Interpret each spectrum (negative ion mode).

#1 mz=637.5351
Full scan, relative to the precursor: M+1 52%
strong [over 10%]	106.0426 [C7H6O-•],637.5354 [C46H69O- (precursor)]
weak [up to 10%]	73.0296,101.0610,107.0504 [C7H7O-],119.0505 [C8H7O-],143.0503 [C10H7O-],147.0818 [C10H11O-],159.0817 [C11H11O-],297.2917,311.2694,311.3077,325.3230,339.2994,563.5493,577.5412,591.5751
-> [M-H]- of C46H70O; best candidate, uncertain: 2-octaprenylphenol, CC(C)=CCCC(C)=CCCC(C)=CCCC(C)=CCCC(C)=CCCC(C)=CCCC(C)=CCCC(C)=CCc1ccccc1O. Likely class: Prenol lipids. Retention time: 39 s. Energy setting: 77.
Candidates for C46H70O [M-H]-, with the chance of each: 2-octaprenylphenol, CC(C)=CCCC(C)=CCCC(C)=CCCC(C)=CCCC(C)=CCCC(C)=CCCC(C)=CCCC(C)=CCc1ccccc1O, p=0.68; none of these, p=0.32

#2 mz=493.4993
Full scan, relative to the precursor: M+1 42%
strong [over 10%]	493.4994 [C33H65O2- (precursor)]
weak [up to 10%]	59.0140 [C2H3O2-],113.0610 [C6H9O2-]
-> Best ion formula, uncertain: C33H65O2-. This scan alone may not settle the call. Retention time: 41 s. Energy setting: 77.

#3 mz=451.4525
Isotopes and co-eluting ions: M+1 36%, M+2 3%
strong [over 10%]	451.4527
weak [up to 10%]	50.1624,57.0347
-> Composition C30H59O2-; not identified further. This scan alone may not settle the call. Retention time: 41 s. Energy setting: 77.

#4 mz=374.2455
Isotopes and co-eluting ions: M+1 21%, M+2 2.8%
strong [over 10%]	374.2456 [C21H32N3O3- (precursor)]
weak [up to 10%]	64.0193 [C4H2N-],232.1094 [C12H14N3O2-],289.1799,290.1875 [C16H24N3O2-],316.1678 [C17H22N3O3-]
-> [M-H]- of C21H33N3O3; best candidate, uncertain: CC(C)(C)C(=O)Nc1cc(NC(=O)C(C)(C)C)cc(NC(=O)C(C)(C)C)c1. Retention time: 41 s. Energy setting: 77.
Candidates for C21H33N3O3 [M-H]-, with the chance of each: CC(C)(C)C(=O)Nc1cc(NC(=O)C(C)(C)C)cc(NC(=O)C(C)(C)C)c1, p=0.55; none of these, p=0.45

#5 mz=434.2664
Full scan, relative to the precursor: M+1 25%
strong [over 10%]	374.2456 [C21H32N3O3-]
weak [up to 10%]	59.0139 [C2H3O2-]
-> Ion C23H36N3O5-, likely [M+CH3COO]- of C21H33N3O3; structure open. Likely class: Benzene and substituted derivatives. Retention time: 41 s. Energy setting: 77.
Candidates for C21H33N3O3 [M+CH3COO]-, with the chance of each: CC(C)(C)C(=O)Nc1cc(NC(=O)C(C)(C)C)cc(NC(=O)C(C)(C)C)c1, p=0.49; N-[3,5-bis(3-methylbutanoylamino)phenyl]-3-methylbutanamide, CC(C)CC(=O)Nc1cc(NC(=O)CC(C)C)cc(NC(=O)CC(C)C)c1, p=0.04; none of these, p=0.47

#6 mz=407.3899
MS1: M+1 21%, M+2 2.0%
strong [over 10%]	407.3904 [C27H51O2- (precursor)]
weak [up to 10%]	57.0347 [C3H5O-],83.0503 [C5H7O-],191.0108,192.0138,248.0800,249.0837,363.3648 [C25H47O-]
-> Composition C27H51O2-; not identified further. This scan alone may not settle the call. Retention time: 42 s. Energy setting: 77.

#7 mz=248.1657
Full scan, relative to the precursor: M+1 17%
strong [over 10%]	220.1709 [C14H22NO-],248.1665 [C15H22NO2- (precursor)]
-> Best ion formula, uncertain: C15H22NO2-. Retention time: 43 s. Energy setting: 77.

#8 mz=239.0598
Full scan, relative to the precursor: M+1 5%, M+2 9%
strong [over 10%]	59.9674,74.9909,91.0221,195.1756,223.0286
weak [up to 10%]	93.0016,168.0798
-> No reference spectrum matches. Tentative formulas, best first: C8H15O6S- (73% of fragment height). Top candidate: [M-H]- of C8H16O6S. Under C8H15O6S-: main product ions: 223.0286 C7H11O6S-, 91.0221 C3H7OS-, 74.9909 C2H3OS-. Retention time: 45 s. Energy setting: 77.

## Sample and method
Organism or sample type: Escherichia coli
Instrument: Thermo Orbitrap Exploris 240
Run details: dose: 4x MIC; time: 2 h; material: bacterial cell pellet; strain: clinical isolate
Study: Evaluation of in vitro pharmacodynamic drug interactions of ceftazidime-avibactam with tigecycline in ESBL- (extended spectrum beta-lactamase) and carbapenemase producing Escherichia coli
